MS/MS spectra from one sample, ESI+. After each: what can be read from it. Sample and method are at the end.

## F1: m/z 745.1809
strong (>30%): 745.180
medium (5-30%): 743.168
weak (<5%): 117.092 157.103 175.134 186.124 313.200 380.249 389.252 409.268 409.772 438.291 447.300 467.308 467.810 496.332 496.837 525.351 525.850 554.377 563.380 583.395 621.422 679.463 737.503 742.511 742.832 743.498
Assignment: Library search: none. Formula: undetermined. Small ions: 157.103 C12H13+. Retention 13.0 min.

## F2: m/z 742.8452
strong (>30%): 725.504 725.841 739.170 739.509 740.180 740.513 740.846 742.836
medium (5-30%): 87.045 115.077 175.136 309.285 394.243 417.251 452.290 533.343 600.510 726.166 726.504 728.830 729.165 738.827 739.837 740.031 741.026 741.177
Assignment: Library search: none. Formula: undetermined. Small ions: 115.077 C6H11O2+, 87.045 C4H7O2+. Retention 12.7 min.

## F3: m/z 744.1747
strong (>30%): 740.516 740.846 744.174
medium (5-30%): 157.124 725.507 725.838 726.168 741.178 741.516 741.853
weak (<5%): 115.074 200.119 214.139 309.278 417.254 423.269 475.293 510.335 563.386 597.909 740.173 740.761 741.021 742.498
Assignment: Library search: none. Formula: undetermined. Mass differences fit H2O to 726.168. Small ions: 157.124 C9H17O2+. Retention 12.7 min.

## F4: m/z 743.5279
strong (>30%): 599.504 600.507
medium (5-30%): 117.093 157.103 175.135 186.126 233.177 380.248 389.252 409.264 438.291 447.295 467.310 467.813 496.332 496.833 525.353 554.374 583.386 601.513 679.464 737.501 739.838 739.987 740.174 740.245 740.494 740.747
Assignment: Tentative composition C41H76O9P+. Retention 13.1 min.
Assigned peaks: 599.504: C39H67O4+ (loss of C2H9O5P) | 525.353: C26H54O8P+ | 496.332: C28H49O5P+• | 438.291: C25H43O4P+• | 233.177: C12H25O4+ | 175.135: C9H19O3+ | 157.103: C12H13+ | 117.093: C6H13O2+

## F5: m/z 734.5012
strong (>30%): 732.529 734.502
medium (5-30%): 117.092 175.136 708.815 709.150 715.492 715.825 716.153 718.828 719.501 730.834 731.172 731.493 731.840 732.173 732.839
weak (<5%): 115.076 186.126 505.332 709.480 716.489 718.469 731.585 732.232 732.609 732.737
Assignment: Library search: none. Formula: undetermined. Mass differences fit H2O to 716.489. Small ions: 117.092 C6H13O2+. Retention 12.5 min.

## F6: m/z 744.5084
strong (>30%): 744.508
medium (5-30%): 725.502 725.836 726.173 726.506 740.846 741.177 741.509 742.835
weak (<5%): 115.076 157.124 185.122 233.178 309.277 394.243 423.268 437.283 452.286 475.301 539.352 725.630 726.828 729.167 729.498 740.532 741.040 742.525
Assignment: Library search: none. Formula: undetermined. Small ions: 157.124 C9H17O2+, 115.076 C6H11O2+. Retention 12.7 min.

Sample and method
Source given for the study: food metagenome
Mass spectrometer: maXis
Run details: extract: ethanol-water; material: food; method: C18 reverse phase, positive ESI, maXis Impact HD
Dataset: GFOP - Food - Plate1-26;28
Keywords: Food, Global FoodOmics, GFOP, Beverage
